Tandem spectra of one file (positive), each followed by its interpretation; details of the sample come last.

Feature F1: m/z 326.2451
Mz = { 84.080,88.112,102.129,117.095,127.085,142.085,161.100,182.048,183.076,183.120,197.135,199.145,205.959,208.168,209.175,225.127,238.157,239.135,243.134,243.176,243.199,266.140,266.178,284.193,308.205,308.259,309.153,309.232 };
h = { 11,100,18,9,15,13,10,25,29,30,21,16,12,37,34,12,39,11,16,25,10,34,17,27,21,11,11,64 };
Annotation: By mass alone: 88.112 C5H14N+, 84.080 C5H10N+. RT 9 s.

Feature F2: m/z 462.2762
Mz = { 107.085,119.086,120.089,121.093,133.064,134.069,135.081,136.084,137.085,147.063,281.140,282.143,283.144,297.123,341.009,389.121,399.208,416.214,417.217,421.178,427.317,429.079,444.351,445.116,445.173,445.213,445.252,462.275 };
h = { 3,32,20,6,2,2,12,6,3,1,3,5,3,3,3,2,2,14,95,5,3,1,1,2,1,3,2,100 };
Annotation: Mass differences fit C2H7N to 417.217. By mass alone: 119.086 C9H11+. RT 50 s.

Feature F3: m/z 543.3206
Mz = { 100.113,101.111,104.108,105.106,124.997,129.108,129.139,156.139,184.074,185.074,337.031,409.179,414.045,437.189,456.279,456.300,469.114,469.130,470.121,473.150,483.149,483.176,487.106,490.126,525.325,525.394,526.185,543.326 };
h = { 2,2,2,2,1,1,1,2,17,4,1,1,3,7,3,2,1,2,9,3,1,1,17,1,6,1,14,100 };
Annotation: By mass alone: 156.139 C9H18NO+, 129.139 C7H17N2+, 104.108 C5H14NO+, 100.113 C6H14N+. RT 54 s.

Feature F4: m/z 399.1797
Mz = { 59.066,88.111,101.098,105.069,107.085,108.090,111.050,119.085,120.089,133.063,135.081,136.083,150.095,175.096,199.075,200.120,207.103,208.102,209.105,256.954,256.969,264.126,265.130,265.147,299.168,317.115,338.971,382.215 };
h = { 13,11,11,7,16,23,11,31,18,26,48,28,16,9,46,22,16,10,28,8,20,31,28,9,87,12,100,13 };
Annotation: Best ion formula, uncertain: C18H32KO7+. This ion alone may not settle the call. RT 71 s.

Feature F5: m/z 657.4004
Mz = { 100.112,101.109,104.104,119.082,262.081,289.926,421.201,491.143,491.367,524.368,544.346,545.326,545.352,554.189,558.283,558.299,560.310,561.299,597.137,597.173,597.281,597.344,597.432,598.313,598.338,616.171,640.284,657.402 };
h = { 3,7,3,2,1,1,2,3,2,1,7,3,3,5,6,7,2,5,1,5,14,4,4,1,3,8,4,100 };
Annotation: By mass alone: 101.109 C5H13N2+, 100.112 C6H14N+. RT 105 s.

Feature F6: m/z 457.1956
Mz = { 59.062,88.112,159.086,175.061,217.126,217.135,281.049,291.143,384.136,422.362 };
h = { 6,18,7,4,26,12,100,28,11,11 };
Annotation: By mass alone: 88.112 C5H14N+, 59.062 C2H7N2+. RT 165 s.

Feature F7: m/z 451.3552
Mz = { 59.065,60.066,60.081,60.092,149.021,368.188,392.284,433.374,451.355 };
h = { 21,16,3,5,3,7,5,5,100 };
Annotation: Best ion formula, uncertain: C29H48NaO2+. This ion alone may not settle the call. RT 214 s.

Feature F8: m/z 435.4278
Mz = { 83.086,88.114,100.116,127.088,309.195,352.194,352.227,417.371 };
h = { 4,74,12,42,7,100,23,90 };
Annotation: Best ion formula, uncertain: C28H55N2O+. This scan alone may not settle the call. RT 229 s.

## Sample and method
Organism: Homo sapiens
Sample: material: plasma; treatment: peak exercise; clinical group: scleroderma, high risk, borderline pulmonary pressures; method: reversed-phase LC-MS, positive mode, QTOF
Study: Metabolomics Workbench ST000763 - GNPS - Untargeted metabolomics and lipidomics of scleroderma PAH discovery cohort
